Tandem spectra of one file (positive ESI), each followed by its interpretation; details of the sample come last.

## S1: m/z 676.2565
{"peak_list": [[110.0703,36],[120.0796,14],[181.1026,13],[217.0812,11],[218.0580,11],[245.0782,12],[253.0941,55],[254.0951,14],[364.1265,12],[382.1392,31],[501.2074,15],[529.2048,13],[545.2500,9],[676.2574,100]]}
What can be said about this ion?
Small ions: 120.0796 C8H10N+, 110.0703 C5H8N3+. Possible markers: 120.0796 (phenylalanine immonium), 110.0703 (histidine immonium). RT = 109 s

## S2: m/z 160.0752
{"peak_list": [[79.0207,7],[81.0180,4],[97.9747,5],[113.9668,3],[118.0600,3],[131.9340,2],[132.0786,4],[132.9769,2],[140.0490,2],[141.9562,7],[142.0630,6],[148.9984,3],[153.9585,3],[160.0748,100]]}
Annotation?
The ion is C10H10NO+. May be an in-source fragment. RT = 53 s

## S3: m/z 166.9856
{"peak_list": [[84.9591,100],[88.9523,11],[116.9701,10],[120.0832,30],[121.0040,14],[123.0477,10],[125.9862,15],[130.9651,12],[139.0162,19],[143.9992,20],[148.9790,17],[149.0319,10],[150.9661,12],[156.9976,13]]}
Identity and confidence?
Reads as inorganic or metal-containing ion. This scan alone may not settle the call. Estimated probability 0.58. RT = 89 s

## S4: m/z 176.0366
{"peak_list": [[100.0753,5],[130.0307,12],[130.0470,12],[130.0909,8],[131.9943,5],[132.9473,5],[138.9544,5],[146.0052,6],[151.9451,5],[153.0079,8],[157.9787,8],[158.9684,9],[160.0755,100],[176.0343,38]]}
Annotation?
Precursor loses CH2O2 to 130.0307. Small ions: 100.0753 C5H10NO+. RT = 40 s

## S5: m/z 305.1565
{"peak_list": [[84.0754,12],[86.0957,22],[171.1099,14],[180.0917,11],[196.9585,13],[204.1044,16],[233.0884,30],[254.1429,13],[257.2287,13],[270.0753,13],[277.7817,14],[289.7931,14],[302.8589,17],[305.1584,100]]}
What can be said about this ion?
Small ions: 86.0957 C5H12N+. Possible markers: 86.0957 (leucine or isoleucine immonium). RT = 114 s

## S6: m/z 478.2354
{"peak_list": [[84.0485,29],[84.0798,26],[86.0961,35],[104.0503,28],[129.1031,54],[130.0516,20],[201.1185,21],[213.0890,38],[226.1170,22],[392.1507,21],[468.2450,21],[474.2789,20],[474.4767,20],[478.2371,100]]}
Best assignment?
Small ions: 86.0961 C5H12N+, 84.0798 C5H10N+. Possible markers: 86.0961 (leucine or isoleucine immonium), 84.0798 (lysine or pipecolate immonium). RT = 125 s

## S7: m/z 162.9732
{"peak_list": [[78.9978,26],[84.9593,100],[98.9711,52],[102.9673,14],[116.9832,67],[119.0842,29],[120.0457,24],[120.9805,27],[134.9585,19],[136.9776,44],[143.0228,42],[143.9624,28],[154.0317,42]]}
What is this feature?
Reads as inorganic or metal-containing ion. Estimated probability 0.65. RT = 44 s

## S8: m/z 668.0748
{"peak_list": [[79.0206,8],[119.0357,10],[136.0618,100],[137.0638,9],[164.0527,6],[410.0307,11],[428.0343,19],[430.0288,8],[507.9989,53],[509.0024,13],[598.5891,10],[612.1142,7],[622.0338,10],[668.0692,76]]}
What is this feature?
Precursor loses C2H6O to 622.0338. RT = 99 s

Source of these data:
Species: Mus musculus
Instrument: maXis
Title: CalTech murine model autism study
